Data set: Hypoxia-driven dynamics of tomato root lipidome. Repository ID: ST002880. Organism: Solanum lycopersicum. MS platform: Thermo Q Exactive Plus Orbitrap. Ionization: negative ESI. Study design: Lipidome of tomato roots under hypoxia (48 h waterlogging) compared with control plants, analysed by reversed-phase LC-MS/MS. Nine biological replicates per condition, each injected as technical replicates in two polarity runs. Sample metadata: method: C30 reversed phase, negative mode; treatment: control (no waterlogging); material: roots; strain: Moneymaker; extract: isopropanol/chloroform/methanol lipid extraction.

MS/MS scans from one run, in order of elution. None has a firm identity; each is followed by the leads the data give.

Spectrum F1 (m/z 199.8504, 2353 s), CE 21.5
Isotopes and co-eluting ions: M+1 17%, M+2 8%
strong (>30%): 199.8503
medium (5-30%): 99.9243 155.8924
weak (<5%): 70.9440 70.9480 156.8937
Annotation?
Likely inorganic or metal-containing ion. Confidence 0.80.

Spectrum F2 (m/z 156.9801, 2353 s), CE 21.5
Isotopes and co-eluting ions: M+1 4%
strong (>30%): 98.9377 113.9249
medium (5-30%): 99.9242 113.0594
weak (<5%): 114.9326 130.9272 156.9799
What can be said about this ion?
Likely inorganic or metal-containing ion. Confidence 0.80.

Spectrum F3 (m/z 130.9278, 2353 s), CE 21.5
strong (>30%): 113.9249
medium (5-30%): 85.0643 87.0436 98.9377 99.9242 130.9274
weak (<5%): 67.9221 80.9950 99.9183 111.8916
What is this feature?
Likely inorganic or metal-containing ion. Confidence 0.80.
